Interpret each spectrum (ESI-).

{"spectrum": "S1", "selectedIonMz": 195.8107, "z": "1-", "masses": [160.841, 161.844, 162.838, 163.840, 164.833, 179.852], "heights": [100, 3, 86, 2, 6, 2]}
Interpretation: Likely inorganic or metal-containing ion. Elutes at 8.9 min. Collision energy 13.2.

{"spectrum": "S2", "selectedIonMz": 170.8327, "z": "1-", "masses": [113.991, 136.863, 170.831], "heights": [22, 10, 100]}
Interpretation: Likely inorganic or metal-containing ion. A better scan would help confirm this. Elutes at 9.0 min. Collision energy 11.2.

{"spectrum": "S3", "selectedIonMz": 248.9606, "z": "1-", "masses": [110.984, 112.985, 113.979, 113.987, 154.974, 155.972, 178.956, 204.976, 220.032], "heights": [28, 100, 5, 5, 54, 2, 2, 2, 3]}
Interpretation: Likely inorganic or metal-containing ion. Elutes at 9.1 min. Collision energy 17.

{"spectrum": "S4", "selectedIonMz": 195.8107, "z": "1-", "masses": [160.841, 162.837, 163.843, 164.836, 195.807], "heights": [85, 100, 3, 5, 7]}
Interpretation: Likely inorganic or metal-containing ion. Elutes at 9.3 min. Collision energy 13.2.

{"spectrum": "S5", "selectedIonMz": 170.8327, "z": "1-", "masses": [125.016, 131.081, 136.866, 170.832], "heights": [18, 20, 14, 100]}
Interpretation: Likely inorganic or metal-containing ion. A better scan would help confirm this. Elutes at 9.4 min. Collision energy 11.2.

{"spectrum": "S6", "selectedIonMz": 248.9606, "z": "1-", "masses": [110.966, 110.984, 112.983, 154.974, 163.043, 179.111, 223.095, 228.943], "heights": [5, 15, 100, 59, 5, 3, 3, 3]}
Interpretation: Likely inorganic or metal-containing ion. Elutes at 9.5 min. Collision energy 17.

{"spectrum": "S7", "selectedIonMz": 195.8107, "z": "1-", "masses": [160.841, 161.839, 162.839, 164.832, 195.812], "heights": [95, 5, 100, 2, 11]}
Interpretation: Likely inorganic or metal-containing ion. Elutes at 9.5 min. Collision energy 13.2.

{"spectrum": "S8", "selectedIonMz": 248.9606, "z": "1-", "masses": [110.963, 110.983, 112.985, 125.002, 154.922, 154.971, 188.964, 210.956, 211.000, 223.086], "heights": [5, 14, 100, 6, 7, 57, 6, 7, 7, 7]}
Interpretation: Likely inorganic or metal-containing ion. Elutes at 9.7 min. Collision energy 17.

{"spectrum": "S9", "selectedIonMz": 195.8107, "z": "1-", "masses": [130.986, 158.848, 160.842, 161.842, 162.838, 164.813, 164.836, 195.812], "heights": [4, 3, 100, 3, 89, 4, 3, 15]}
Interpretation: Likely inorganic or metal-containing ion. Elutes at 9.7 min. Collision energy 13.2.

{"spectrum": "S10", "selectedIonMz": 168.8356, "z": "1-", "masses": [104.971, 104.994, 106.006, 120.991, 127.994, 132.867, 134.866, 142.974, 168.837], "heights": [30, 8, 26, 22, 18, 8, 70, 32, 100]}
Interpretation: Likely inorganic or metal-containing ion. A better scan would help confirm this. Elutes at 9.7 min. Collision energy 11.

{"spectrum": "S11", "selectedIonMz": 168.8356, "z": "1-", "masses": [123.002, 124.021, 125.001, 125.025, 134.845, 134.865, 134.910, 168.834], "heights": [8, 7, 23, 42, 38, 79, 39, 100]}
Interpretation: Likely inorganic or metal-containing ion. Elutes at 9.9 min. Collision energy 11.

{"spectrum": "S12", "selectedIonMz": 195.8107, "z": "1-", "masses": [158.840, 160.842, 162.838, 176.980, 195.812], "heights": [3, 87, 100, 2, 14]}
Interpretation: Likely inorganic or metal-containing ion. Elutes at 10.1 min. Collision energy 13.2.

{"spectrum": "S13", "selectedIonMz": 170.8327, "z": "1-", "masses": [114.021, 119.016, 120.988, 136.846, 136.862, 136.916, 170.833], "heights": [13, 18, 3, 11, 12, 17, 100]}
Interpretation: Likely inorganic or metal-containing ion. A better scan would help confirm this. Elutes at 10.2 min. Collision energy 11.2.

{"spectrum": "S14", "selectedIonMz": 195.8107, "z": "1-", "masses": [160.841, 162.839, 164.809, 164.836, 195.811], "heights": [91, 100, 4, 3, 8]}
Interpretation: Likely inorganic or metal-containing ion. Elutes at 10.3 min. Collision energy 13.2.

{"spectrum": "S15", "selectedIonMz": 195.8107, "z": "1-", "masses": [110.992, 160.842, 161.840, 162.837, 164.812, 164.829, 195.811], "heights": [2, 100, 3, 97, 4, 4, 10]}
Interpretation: Likely inorganic or metal-containing ion. Elutes at 10.5 min. Collision energy 13.2.

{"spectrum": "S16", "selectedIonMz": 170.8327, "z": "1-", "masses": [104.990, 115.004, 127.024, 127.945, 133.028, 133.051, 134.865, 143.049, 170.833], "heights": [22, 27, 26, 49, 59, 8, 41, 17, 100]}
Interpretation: Likely inorganic or metal-containing ion. A better scan would help confirm this. Elutes at 10.8 min. Collision energy 11.2.

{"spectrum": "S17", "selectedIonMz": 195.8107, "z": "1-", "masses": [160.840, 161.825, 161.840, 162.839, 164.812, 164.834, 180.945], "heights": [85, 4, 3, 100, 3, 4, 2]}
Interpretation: Likely inorganic or metal-containing ion. Elutes at 10.9 min. Collision energy 13.2.

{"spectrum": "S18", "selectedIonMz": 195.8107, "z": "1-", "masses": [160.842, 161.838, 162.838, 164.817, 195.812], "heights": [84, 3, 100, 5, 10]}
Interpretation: Likely inorganic or metal-containing ion. Elutes at 11.1 min. Collision energy 13.2.

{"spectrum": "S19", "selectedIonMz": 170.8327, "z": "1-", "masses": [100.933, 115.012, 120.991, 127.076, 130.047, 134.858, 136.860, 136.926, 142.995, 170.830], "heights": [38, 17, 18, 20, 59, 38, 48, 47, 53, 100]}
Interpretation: Likely inorganic or metal-containing ion. A better scan would help confirm this. Elutes at 11.1 min. Collision energy 11.2.

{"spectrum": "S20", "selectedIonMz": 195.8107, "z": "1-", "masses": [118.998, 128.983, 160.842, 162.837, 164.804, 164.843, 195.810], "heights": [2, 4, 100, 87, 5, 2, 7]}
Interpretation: Likely inorganic or metal-containing ion. Elutes at 11.4 min. Collision energy 13.2.

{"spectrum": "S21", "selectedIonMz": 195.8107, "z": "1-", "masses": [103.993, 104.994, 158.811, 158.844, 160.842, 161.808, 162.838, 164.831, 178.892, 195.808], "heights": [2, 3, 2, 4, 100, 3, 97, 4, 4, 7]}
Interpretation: Likely inorganic or metal-containing ion. Elutes at 11.6 min. Collision energy 13.2.

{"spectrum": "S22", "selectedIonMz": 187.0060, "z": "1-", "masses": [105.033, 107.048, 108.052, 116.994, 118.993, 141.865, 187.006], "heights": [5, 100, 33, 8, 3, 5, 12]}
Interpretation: [M-H]- of C7H8O4S; best candidate, uncertain: p-Cresol sulfate, Cc1ccc(OS(=O)(=O)O)cc1. A better scan would help confirm this. Elutes at 12.0 min. Collision energy 12.5.
Chance of each structure for C7H8O4S [M-H]-: p-Cresol sulfate, Cc1ccc(OS(=O)(=O)O)cc1: 56%; none of these: 44%
Fragment ions: 187.006: precursor; 107.048: C7H7O-; 105.033: C7H5O-

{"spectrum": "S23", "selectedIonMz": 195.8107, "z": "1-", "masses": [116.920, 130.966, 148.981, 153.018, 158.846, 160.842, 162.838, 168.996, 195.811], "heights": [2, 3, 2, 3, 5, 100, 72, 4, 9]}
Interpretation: Likely inorganic or metal-containing ion. Elutes at 12.0 min. Collision energy 13.2.

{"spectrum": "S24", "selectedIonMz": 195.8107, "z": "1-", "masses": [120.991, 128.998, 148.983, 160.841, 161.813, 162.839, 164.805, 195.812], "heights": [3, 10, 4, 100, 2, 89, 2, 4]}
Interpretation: Likely inorganic or metal-containing ion. Elutes at 12.2 min. Collision energy 13.2.

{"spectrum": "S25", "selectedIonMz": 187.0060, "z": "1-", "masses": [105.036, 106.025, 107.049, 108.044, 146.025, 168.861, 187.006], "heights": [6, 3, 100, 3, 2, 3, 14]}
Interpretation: [M-H]- of C7H8O4S, probably p-Cresol sulfate, Cc1ccc(OS(=O)(=O)O)cc1. Likely class: Organic sulfuric acids and derivatives. A better scan would help confirm this. Elutes at 12.4 min. Collision energy 12.5.
Chance of each structure for C7H8O4S [M-H]-: p-Cresol sulfate, Cc1ccc(OS(=O)(=O)O)cc1: 78%; none of these: 22%
Fragment ions: 187.006: precursor; 107.049: C7H7O- (*Oc1ccc(C)cc1)

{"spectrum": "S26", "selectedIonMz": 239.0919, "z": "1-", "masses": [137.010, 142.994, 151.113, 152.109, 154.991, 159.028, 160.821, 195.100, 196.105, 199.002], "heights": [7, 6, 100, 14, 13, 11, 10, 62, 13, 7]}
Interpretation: C12H15O5-; most likely C12H16O5 as [M-H]-. No structure assigned. Elutes at 12.5 min. Collision energy 17.

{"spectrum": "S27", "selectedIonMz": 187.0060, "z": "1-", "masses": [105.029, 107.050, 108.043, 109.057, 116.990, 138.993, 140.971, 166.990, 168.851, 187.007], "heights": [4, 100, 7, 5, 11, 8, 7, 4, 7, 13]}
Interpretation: [M-H]- of C7H8O4S, probably p-Cresol sulfate, Cc1ccc(OS(=O)(=O)O)cc1. Likely class: Organic sulfuric acids and derivatives. A better scan would help confirm this. Elutes at 12.6 min. Collision energy 12.5.
Chance of each structure for C7H8O4S [M-H]-: p-Cresol sulfate, Cc1ccc(OS(=O)(=O)O)cc1: 78%; none of these: 22%
Fragment ions: 187.007: precursor; 107.050: C7H7O- (*Oc1ccc(C)cc1)

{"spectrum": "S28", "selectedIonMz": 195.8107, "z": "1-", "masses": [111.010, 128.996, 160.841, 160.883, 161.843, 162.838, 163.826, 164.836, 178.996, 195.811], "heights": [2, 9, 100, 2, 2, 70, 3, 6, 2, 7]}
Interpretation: Likely inorganic or metal-containing ion. Elutes at 12.6 min. Collision energy 13.2.

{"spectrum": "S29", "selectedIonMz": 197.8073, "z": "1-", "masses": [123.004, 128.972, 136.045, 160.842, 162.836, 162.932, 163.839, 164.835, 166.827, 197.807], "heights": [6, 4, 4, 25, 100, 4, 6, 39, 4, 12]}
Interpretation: Likely inorganic or metal-containing ion. Elutes at 12.7 min. Collision energy 13.

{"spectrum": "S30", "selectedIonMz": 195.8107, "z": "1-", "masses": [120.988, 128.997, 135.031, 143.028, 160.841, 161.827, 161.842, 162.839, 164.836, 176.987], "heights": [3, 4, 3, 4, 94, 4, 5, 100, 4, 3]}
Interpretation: Likely inorganic or metal-containing ion. Elutes at 12.8 min. Collision energy 13.2.

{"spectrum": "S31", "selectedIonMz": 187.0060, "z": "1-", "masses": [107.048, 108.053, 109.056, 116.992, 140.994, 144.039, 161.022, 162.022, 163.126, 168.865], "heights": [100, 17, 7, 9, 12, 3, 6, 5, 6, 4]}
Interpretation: Ion formula C7H7O4S-; adduct and structure open. A better scan would help confirm this. Some main peaks are unassigned, so the spectrum may be mixed. Elutes at 12.9 min. Collision energy 12.5.

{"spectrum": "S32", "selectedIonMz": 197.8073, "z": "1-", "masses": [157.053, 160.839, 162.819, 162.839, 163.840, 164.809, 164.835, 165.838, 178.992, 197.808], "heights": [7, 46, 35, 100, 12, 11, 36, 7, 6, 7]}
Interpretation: Likely inorganic or metal-containing ion. Elutes at 13.3 min. Collision energy 13.

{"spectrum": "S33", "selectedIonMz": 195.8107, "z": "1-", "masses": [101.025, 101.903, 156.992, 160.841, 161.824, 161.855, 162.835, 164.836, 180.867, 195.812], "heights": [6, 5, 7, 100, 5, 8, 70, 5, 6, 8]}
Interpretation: Likely inorganic or metal-containing ion. Elutes at 13.7 min. Collision energy 13.2.

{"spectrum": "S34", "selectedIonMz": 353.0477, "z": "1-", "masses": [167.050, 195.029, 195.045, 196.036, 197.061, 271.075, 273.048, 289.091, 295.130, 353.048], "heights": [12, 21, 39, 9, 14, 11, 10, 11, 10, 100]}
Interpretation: Tentative composition C19H13O5S-. Elutes at 13.9 min. Collision energy 26.

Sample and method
Organism: Homo sapiens
MS platform: Agilent 6550 QTOF
Sample metadata: clinical group: unexplained infertility; material: follicular fluid; method: HILIC negative mode; sample source: Follicular fluid; fertility status: UI
Dataset: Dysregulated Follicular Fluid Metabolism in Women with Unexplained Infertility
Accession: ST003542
